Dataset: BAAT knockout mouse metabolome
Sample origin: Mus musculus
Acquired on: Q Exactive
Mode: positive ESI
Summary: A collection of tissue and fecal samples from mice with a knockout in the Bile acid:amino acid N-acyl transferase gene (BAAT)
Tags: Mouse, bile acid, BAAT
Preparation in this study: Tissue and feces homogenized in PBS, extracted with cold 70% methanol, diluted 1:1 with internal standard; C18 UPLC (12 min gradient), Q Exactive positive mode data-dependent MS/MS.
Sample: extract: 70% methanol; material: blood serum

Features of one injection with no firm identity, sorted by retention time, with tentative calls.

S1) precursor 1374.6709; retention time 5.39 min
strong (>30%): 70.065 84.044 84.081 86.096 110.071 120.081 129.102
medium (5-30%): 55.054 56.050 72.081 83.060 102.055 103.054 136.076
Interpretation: Fragments with one fitting formula: 136.076 C8H10NO+, 129.102 C6H13N2O+, 120.081 C8H10N+, 110.071 C5H8N3+, 103.054 C8H7+, 102.055 C4H8NO2+, 86.096 C5H12N+, 84.081 C5H10N+, 84.044 C4H6NO+, 83.060 C4H7N2+, 72.081 C4H10N+, 70.065 C4H8N+, 56.050 C3H6N+, 55.054 C4H7+. Commonly read as 136.076 (tyrosine immonium), 120.081 (phenylalanine immonium), 110.071 (histidine immonium), though other structures fit.

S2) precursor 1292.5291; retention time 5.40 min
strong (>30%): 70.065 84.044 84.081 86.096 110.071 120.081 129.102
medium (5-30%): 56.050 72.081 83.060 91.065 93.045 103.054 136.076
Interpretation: Fragments with one fitting formula: 136.076 C8H10NO+, 129.102 C6H13N2O+, 120.081 C8H10N+, 110.071 C5H8N3+, 103.054 C8H7+, 93.045 C5H5N2+, 86.096 C5H12N+, 84.081 C5H10N+, 84.044 C4H6NO+, 83.060 C4H7N2+, 72.081 C4H10N+, 70.065 C4H8N+, 56.050 C3H6N+. Commonly read as 136.076 (tyrosine immonium), 120.081 (phenylalanine immonium), 110.071 (histidine immonium), though other structures fit.

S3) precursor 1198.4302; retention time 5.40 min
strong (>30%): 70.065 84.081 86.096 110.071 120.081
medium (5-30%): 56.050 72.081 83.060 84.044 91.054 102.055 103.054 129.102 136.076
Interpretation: Fragments with one fitting formula: 136.076 C8H10NO+, 129.102 C6H13N2O+, 120.081 C8H10N+, 110.071 C5H8N3+, 103.054 C8H7+, 102.055 C4H8NO2+, 91.054 C7H7+, 86.096 C5H12N+, 84.081 C5H10N+, 84.044 C4H6NO+, 83.060 C4H7N2+, 72.081 C4H10N+, 70.065 C4H8N+, 56.050 C3H6N+. Commonly read as 120.081 (phenylalanine immonium), 110.071 (histidine immonium), 86.096 (leucine or isoleucine immonium), though other structures fit.

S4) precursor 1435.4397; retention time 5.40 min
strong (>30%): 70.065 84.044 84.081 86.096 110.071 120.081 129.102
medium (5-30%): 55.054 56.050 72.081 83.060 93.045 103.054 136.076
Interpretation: Fragments with one fitting formula: 136.076 C8H10NO+, 129.102 C6H13N2O+, 120.081 C8H10N+, 110.071 C5H8N3+, 103.054 C8H7+, 93.045 C5H5N2+, 86.096 C5H12N+, 84.081 C5H10N+, 84.044 C4H6NO+, 83.060 C4H7N2+, 72.081 C4H10N+, 70.065 C4H8N+, 56.050 C3H6N+, 55.054 C4H7+. Commonly read as 120.081 (phenylalanine immonium), 110.071 (histidine immonium), 86.096 (leucine or isoleucine immonium), though other structures fit.

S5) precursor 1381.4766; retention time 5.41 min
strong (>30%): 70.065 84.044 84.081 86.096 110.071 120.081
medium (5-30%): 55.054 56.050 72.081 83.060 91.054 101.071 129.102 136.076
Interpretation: Fragments with one fitting formula: 136.076 C8H10NO+, 129.102 C6H13N2O+, 120.081 C8H10N+, 110.071 C5H8N3+, 101.071 C4H9N2O+, 91.054 C7H7+, 86.096 C5H12N+, 84.081 C5H10N+, 84.044 C4H6NO+, 83.060 C4H7N2+, 72.081 C4H10N+, 70.065 C4H8N+, 56.050 C3H6N+, 55.054 C4H7+. Commonly read as 120.081 (phenylalanine immonium), 110.071 (histidine immonium), 86.096 (leucine or isoleucine immonium), though other structures fit.

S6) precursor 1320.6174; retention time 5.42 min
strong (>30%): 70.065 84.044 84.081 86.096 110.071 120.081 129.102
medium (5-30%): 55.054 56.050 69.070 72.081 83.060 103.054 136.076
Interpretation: Fragments with one fitting formula: 136.076 C8H10NO+, 129.102 C6H13N2O+, 120.081 C8H10N+, 110.071 C5H8N3+, 103.054 C8H7+, 86.096 C5H12N+, 84.081 C5H10N+, 84.044 C4H6NO+, 83.060 C4H7N2+, 72.081 C4H10N+, 70.065 C4H8N+, 69.070 C5H9+, 56.050 C3H6N+, 55.054 C4H7+. Commonly read as 120.081 (phenylalanine immonium), 110.071 (histidine immonium), 86.096 (leucine or isoleucine immonium), though other structures fit.

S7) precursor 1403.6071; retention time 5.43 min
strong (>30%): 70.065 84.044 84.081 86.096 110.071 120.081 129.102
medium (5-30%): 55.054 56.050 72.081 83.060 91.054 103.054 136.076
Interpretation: Fragments with one fitting formula: 136.076 C8H10NO+, 129.102 C6H13N2O+, 120.081 C8H10N+, 110.071 C5H8N3+, 103.054 C8H7+, 91.054 C7H7+, 86.096 C5H12N+, 84.081 C5H10N+, 84.044 C4H6NO+, 83.060 C4H7N2+, 72.081 C4H10N+, 70.065 C4H8N+, 56.050 C3H6N+, 55.054 C4H7+. Commonly read as 136.076 (tyrosine immonium), 120.081 (phenylalanine immonium), 110.071 (histidine immonium), though other structures fit.

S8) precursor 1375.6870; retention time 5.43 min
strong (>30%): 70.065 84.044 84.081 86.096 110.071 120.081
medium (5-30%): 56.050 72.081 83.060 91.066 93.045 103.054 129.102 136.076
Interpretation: Fragments with one fitting formula: 136.076 C8H10NO+, 129.102 C6H13N2O+, 120.081 C8H10N+, 110.071 C5H8N3+, 103.054 C8H7+, 93.045 C5H5N2+, 86.096 C5H12N+, 84.081 C5H10N+, 84.044 C4H6NO+, 83.060 C4H7N2+, 72.081 C4H10N+, 70.065 C4H8N+, 56.050 C3H6N+. Commonly read as 136.076 (tyrosine immonium), 120.081 (phenylalanine immonium), 110.071 (histidine immonium), though other structures fit.

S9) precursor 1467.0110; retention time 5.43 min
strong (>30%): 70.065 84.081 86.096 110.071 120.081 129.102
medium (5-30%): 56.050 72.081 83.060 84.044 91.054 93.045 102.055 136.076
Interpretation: Fragments with one fitting formula: 136.076 C8H10NO+, 129.102 C6H13N2O+, 120.081 C8H10N+, 110.071 C5H8N3+, 102.055 C4H8NO2+, 93.045 C5H5N2+, 91.054 C7H7+, 86.096 C5H12N+, 84.081 C5H10N+, 84.044 C4H6NO+, 83.060 C4H7N2+, 72.081 C4H10N+, 70.065 C4H8N+, 56.050 C3H6N+. Commonly read as 136.076 (tyrosine immonium), 120.081 (phenylalanine immonium), 110.071 (histidine immonium), though other structures fit.

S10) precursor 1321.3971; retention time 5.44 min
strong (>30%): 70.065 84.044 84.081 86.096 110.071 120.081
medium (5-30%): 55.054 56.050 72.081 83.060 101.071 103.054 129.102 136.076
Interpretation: Fragments with one fitting formula: 136.076 C8H10NO+, 129.102 C6H13N2O+, 120.081 C8H10N+, 110.071 C5H8N3+, 103.054 C8H7+, 101.071 C4H9N2O+, 86.096 C5H12N+, 84.081 C5H10N+, 84.044 C4H6NO+, 83.060 C4H7N2+, 72.081 C4H10N+, 70.065 C4H8N+, 56.050 C3H6N+, 55.054 C4H7+. Commonly read as 136.076 (tyrosine immonium), 120.081 (phenylalanine immonium), 110.071 (histidine immonium), though other structures fit.

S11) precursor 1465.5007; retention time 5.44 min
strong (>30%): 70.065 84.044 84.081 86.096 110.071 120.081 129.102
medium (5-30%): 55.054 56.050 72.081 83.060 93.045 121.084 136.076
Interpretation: Fragments with one fitting formula: 136.076 C8H10NO+, 129.102 C6H13N2O+, 120.081 C8H10N+, 110.071 C5H8N3+, 93.045 C5H5N2+, 86.096 C5H12N+, 84.081 C5H10N+, 84.044 C4H6NO+, 83.060 C4H7N2+, 72.081 C4H10N+, 70.065 C4H8N+, 56.050 C3H6N+, 55.054 C4H7+. Commonly read as 120.081 (phenylalanine immonium), 110.071 (histidine immonium), 86.096 (leucine or isoleucine immonium), though other structures fit.

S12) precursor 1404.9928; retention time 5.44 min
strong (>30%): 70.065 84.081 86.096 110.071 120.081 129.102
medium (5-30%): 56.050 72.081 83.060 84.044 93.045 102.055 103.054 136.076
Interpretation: Fragments with one fitting formula: 136.076 C8H10NO+, 129.102 C6H13N2O+, 120.081 C8H10N+, 110.071 C5H8N3+, 103.054 C8H7+, 102.055 C4H8NO2+, 93.045 C5H5N2+, 86.096 C5H12N+, 84.081 C5H10N+, 84.044 C4H6NO+, 83.060 C4H7N2+, 72.081 C4H10N+, 70.065 C4H8N+, 56.050 C3H6N+. Commonly read as 136.076 (tyrosine immonium), 120.081 (phenylalanine immonium), 110.071 (histidine immonium), though other structures fit.

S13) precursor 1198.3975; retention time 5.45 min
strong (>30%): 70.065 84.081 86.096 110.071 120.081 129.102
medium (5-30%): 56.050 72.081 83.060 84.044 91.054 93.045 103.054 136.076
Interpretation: Fragments with one fitting formula: 136.076 C8H10NO+, 129.102 C6H13N2O+, 120.081 C8H10N+, 110.071 C5H8N3+, 103.054 C8H7+, 93.045 C5H5N2+, 91.054 C7H7+, 86.096 C5H12N+, 84.081 C5H10N+, 84.044 C4H6NO+, 83.060 C4H7N2+, 72.081 C4H10N+, 70.065 C4H8N+, 56.050 C3H6N+. Commonly read as 136.076 (tyrosine immonium), 120.081 (phenylalanine immonium), 110.071 (histidine immonium), though other structures fit.

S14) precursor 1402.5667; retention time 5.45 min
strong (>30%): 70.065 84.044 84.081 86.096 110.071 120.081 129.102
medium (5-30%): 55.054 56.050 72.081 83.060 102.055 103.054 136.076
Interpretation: Fragments with one fitting formula: 136.076 C8H10NO+, 129.102 C6H13N2O+, 120.081 C8H10N+, 110.071 C5H8N3+, 103.054 C8H7+, 102.055 C4H8NO2+, 86.096 C5H12N+, 84.081 C5H10N+, 84.044 C4H6NO+, 83.060 C4H7N2+, 72.081 C4H10N+, 70.065 C4H8N+, 56.050 C3H6N+, 55.054 C4H7+. Commonly read as 136.076 (tyrosine immonium), 120.081 (phenylalanine immonium), 110.071 (histidine immonium), though other structures fit.

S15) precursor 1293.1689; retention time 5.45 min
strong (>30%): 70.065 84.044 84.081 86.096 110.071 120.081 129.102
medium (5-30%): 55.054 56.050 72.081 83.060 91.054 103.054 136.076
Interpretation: Fragments with one fitting formula: 136.076 C8H10NO+, 129.102 C6H13N2O+, 120.081 C8H10N+, 110.071 C5H8N3+, 103.054 C8H7+, 91.054 C7H7+, 86.096 C5H12N+, 84.081 C5H10N+, 84.044 C4H6NO+, 83.060 C4H7N2+, 72.081 C4H10N+, 70.065 C4H8N+, 56.050 C3H6N+, 55.054 C4H7+. Commonly read as 136.076 (tyrosine immonium), 120.081 (phenylalanine immonium), 110.071 (histidine immonium), though other structures fit.

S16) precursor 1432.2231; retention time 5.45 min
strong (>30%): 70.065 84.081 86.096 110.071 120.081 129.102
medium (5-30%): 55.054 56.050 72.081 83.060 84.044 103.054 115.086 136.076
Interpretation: Fragments with one fitting formula: 136.076 C8H10NO+, 129.102 C6H13N2O+, 120.081 C8H10N+, 115.086 C5H11N2O+, 110.071 C5H8N3+, 103.054 C8H7+, 86.096 C5H12N+, 84.081 C5H10N+, 84.044 C4H6NO+, 83.060 C4H7N2+, 72.081 C4H10N+, 70.065 C4H8N+, 56.050 C3H6N+, 55.054 C4H7+. Commonly read as 136.076 (tyrosine immonium), 120.081 (phenylalanine immonium), 110.071 (histidine immonium), though other structures fit.

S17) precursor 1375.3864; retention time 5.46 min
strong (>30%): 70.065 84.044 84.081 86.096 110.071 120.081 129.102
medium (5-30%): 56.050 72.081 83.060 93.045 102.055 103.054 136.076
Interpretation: Fragments with one fitting formula: 136.076 C8H10NO+, 129.102 C6H13N2O+, 120.081 C8H10N+, 110.071 C5H8N3+, 103.054 C8H7+, 102.055 C4H8NO2+, 93.045 C5H5N2+, 86.096 C5H12N+, 84.081 C5H10N+, 84.044 C4H6NO+, 83.060 C4H7N2+, 72.081 C4H10N+, 70.065 C4H8N+, 56.050 C3H6N+. Commonly read as 136.076 (tyrosine immonium), 120.081 (phenylalanine immonium), 110.071 (histidine immonium), though other structures fit.

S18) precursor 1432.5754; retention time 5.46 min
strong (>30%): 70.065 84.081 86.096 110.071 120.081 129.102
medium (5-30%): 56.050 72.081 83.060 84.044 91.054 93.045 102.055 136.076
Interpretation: Fragments with one fitting formula: 136.076 C8H10NO+, 129.102 C6H13N2O+, 120.081 C8H10N+, 110.071 C5H8N3+, 102.055 C4H8NO2+, 93.045 C5H5N2+, 91.054 C7H7+, 86.096 C5H12N+, 84.081 C5H10N+, 84.044 C4H6NO+, 83.060 C4H7N2+, 72.081 C4H10N+, 70.065 C4H8N+, 56.050 C3H6N+. Commonly read as 120.081 (phenylalanine immonium), 110.071 (histidine immonium), 86.096 (leucine or isoleucine immonium), though other structures fit.

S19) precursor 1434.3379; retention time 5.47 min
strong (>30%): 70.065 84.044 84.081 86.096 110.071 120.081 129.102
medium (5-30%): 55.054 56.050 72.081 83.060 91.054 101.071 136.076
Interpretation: Fragments with one fitting formula: 136.076 C8H10NO+, 129.102 C6H13N2O+, 120.081 C8H10N+, 110.071 C5H8N3+, 101.071 C4H9N2O+, 91.054 C7H7+, 86.096 C5H12N+, 84.081 C5H10N+, 84.044 C4H6NO+, 83.060 C4H7N2+, 72.081 C4H10N+, 70.065 C4H8N+, 56.050 C3H6N+, 55.054 C4H7+. Commonly read as 136.076 (tyrosine immonium), 120.081 (phenylalanine immonium), 110.071 (histidine immonium), though other structures fit.

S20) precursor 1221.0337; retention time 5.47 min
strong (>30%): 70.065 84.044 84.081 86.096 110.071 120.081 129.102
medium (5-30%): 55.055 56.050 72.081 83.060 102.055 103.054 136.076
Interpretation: Fragments with one fitting formula: 136.076 C8H10NO+, 129.102 C6H13N2O+, 120.081 C8H10N+, 110.071 C5H8N3+, 103.054 C8H7+, 102.055 C4H8NO2+, 86.096 C5H12N+, 84.081 C5H10N+, 84.044 C4H6NO+, 83.060 C4H7N2+, 72.081 C4H10N+, 70.065 C4H8N+, 56.050 C3H6N+, 55.055 C4H7+. Commonly read as 136.076 (tyrosine immonium), 120.081 (phenylalanine immonium), 110.071 (histidine immonium), though other structures fit.

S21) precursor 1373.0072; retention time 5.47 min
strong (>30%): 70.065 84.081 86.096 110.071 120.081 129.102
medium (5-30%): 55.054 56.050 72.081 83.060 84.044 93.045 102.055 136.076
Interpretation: Fragments with one fitting formula: 136.076 C8H10NO+, 129.102 C6H13N2O+, 120.081 C8H10N+, 110.071 C5H8N3+, 102.055 C4H8NO2+, 93.045 C5H5N2+, 86.096 C5H12N+, 84.081 C5H10N+, 84.044 C4H6NO+, 83.060 C4H7N2+, 72.081 C4H10N+, 70.065 C4H8N+, 56.050 C3H6N+, 55.054 C4H7+. Commonly read as 136.076 (tyrosine immonium), 120.081 (phenylalanine immonium), 110.071 (histidine immonium), though other structures fit.

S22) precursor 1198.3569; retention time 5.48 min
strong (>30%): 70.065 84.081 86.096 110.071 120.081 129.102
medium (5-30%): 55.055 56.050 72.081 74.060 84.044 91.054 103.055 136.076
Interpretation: Fragments with one fitting formula: 136.076 C8H10NO+, 129.102 C6H13N2O+, 120.081 C8H10N+, 110.071 C5H8N3+, 103.055 C8H7+, 91.054 C7H7+, 86.096 C5H12N+, 84.081 C5H10N+, 84.044 C4H6NO+, 74.060 C3H8NO+, 72.081 C4H10N+, 70.065 C4H8N+, 56.050 C3H6N+, 55.055 C4H7+. Commonly read as 136.076 (tyrosine immonium), 120.081 (phenylalanine immonium), 110.071 (histidine immonium), though other structures fit.

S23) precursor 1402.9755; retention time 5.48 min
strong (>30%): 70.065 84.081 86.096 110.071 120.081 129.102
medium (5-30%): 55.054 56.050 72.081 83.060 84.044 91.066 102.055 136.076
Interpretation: Fragments with one fitting formula: 136.076 C8H10NO+, 129.102 C6H13N2O+, 120.081 C8H10N+, 110.071 C5H8N3+, 102.055 C4H8NO2+, 86.096 C5H12N+, 84.081 C5H10N+, 84.044 C4H6NO+, 83.060 C4H7N2+, 72.081 C4H10N+, 70.065 C4H8N+, 56.050 C3H6N+, 55.054 C4H7+. Commonly read as 136.076 (tyrosine immonium), 120.081 (phenylalanine immonium), 110.071 (histidine immonium), though other structures fit.

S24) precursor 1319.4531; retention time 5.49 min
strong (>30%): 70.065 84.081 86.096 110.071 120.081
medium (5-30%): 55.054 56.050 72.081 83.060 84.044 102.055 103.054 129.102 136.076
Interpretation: Fragments with one fitting formula: 136.076 C8H10NO+, 129.102 C6H13N2O+, 120.081 C8H10N+, 110.071 C5H8N3+, 103.054 C8H7+, 102.055 C4H8NO2+, 86.096 C5H12N+, 84.081 C5H10N+, 84.044 C4H6NO+, 83.060 C4H7N2+, 72.081 C4H10N+, 70.065 C4H8N+, 56.050 C3H6N+, 55.054 C4H7+. Commonly read as 120.081 (phenylalanine immonium), 110.071 (histidine immonium), 86.096 (leucine or isoleucine immonium), though other structures fit.

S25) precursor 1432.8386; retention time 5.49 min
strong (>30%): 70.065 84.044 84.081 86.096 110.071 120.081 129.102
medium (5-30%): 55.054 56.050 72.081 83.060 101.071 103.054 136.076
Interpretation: Fragments with one fitting formula: 136.076 C8H10NO+, 129.102 C6H13N2O+, 120.081 C8H10N+, 110.071 C5H8N3+, 103.054 C8H7+, 101.071 C4H9N2O+, 86.096 C5H12N+, 84.081 C5H10N+, 84.044 C4H6NO+, 83.060 C4H7N2+, 72.081 C4H10N+, 70.065 C4H8N+, 56.050 C3H6N+, 55.054 C4H7+. Commonly read as 136.076 (tyrosine immonium), 120.081 (phenylalanine immonium), 110.071 (histidine immonium), though other structures fit.

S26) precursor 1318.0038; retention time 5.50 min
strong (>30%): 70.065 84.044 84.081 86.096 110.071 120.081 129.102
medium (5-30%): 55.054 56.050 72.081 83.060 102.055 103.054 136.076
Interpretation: Fragments with one fitting formula: 136.076 C8H10NO+, 129.102 C6H13N2O+, 120.081 C8H10N+, 110.071 C5H8N3+, 103.054 C8H7+, 102.055 C4H8NO2+, 86.096 C5H12N+, 84.081 C5H10N+, 84.044 C4H6NO+, 83.060 C4H7N2+, 72.081 C4H10N+, 70.065 C4H8N+, 56.050 C3H6N+, 55.054 C4H7+. Commonly read as 136.076 (tyrosine immonium), 120.081 (phenylalanine immonium), 110.071 (histidine immonium), though other structures fit.

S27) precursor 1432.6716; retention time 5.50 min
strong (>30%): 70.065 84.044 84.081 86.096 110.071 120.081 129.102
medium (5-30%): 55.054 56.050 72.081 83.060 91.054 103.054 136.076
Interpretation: Fragments with one fitting formula: 136.076 C8H10NO+, 129.102 C6H13N2O+, 120.081 C8H10N+, 110.071 C5H8N3+, 103.054 C8H7+, 91.054 C7H7+, 86.096 C5H12N+, 84.081 C5H10N+, 84.044 C4H6NO+, 83.060 C4H7N2+, 72.081 C4H10N+, 70.065 C4H8N+, 56.050 C3H6N+, 55.054 C4H7+. Commonly read as 136.076 (tyrosine immonium), 120.081 (phenylalanine immonium), 110.071 (histidine immonium), though other structures fit.

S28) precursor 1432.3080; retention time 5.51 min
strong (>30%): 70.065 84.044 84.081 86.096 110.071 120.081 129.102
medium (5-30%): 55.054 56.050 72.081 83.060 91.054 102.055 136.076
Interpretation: Fragments with one fitting formula: 136.076 C8H10NO+, 129.102 C6H13N2O+, 120.081 C8H10N+, 110.071 C5H8N3+, 102.055 C4H8NO2+, 91.054 C7H7+, 86.096 C5H12N+, 84.081 C5H10N+, 84.044 C4H6NO+, 83.060 C4H7N2+, 72.081 C4H10N+, 70.065 C4H8N+, 56.050 C3H6N+, 55.054 C4H7+. Commonly read as 136.076 (tyrosine immonium), 120.081 (phenylalanine immonium), 110.071 (histidine immonium), though other structures fit.

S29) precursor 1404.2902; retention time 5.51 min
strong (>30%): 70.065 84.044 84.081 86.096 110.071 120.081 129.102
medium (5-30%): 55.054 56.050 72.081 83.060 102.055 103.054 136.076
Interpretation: Fragments with one fitting formula: 136.076 C8H10NO+, 129.102 C6H13N2O+, 120.081 C8H10N+, 110.071 C5H8N3+, 103.054 C8H7+, 102.055 C4H8NO2+, 86.096 C5H12N+, 84.081 C5H10N+, 84.044 C4H6NO+, 83.060 C4H7N2+, 72.081 C4H10N+, 70.065 C4H8N+, 56.050 C3H6N+, 55.054 C4H7+. Commonly read as 136.076 (tyrosine immonium), 120.081 (phenylalanine immonium), 110.071 (histidine immonium), though other structures fit.
